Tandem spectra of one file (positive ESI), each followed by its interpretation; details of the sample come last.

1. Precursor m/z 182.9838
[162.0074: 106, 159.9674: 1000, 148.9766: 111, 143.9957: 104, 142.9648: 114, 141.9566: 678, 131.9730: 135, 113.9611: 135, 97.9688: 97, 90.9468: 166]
Likely inorganic or metal-containing ion. tR 14.9 min.

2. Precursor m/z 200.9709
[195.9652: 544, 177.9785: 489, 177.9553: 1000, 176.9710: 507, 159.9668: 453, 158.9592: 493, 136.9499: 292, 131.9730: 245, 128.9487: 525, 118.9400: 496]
Ion formula probably C9H3ClNaO2+. This scan alone may not settle the call. Much of the strong signal is not assigned to this ion. tR 14.8 min.

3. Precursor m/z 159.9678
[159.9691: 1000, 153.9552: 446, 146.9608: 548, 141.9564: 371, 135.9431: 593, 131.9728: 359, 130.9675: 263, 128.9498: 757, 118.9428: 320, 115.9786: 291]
Likely inorganic or metal-containing ion. This scan alone may not settle the call. tR 14.9 min.

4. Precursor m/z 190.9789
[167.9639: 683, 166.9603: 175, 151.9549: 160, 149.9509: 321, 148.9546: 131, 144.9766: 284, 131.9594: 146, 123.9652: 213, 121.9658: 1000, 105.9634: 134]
Likely inorganic or metal-containing ion. tR 14.7 min.

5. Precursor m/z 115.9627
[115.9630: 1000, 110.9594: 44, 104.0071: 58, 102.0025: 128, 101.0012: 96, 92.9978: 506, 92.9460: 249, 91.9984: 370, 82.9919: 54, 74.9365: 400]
Likely inorganic or metal-containing ion. This scan alone may not settle the call. tR 14.7 min.

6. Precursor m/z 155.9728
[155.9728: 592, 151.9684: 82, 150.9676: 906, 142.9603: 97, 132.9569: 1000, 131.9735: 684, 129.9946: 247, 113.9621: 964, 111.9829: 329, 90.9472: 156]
Likely inorganic or metal-containing ion. tR 14.9 min.

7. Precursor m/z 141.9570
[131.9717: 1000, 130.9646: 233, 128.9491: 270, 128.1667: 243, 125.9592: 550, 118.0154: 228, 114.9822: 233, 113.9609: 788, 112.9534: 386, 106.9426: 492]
Likely inorganic or metal-containing ion. This scan alone may not settle the call. tR 14.8 min.

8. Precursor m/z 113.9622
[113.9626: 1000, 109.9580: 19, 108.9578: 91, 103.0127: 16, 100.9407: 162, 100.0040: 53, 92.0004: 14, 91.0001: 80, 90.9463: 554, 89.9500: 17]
Reads as iron adduct ion (FeC2H4NO+). This scan alone may not settle the call. tR 14.7 min.

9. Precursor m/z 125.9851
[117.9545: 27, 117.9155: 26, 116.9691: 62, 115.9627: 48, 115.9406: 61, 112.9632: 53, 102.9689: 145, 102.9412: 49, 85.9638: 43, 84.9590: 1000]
Reads as calcium adduct ion (CaC3H4NO2+). tR 14.8 min.

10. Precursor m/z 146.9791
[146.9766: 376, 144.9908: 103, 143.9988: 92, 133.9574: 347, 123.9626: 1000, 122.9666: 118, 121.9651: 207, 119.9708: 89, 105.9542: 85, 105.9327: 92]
Likely inorganic or metal-containing ion. tR 14.8 min.

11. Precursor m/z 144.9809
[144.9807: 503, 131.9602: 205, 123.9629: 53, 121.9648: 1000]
Likely inorganic or metal-containing ion. tR 14.6 min.

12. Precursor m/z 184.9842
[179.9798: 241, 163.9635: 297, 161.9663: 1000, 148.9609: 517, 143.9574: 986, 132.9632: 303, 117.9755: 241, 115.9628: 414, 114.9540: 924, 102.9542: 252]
Likely inorganic or metal-containing ion. tR 14.7 min.

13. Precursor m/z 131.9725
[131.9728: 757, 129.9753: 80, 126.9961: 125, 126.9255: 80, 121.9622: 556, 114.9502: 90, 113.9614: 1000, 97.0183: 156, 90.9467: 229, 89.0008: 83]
Reads as iron adduct ion (FeC2H6NO2+). This scan alone may not settle the call. tR 14.9 min.

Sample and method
Organism or sample type: Citrus sinensis
Acquired on: maXis 4G
Material: leaf
Extract: ethanol
Strain: Valencia orange
Study: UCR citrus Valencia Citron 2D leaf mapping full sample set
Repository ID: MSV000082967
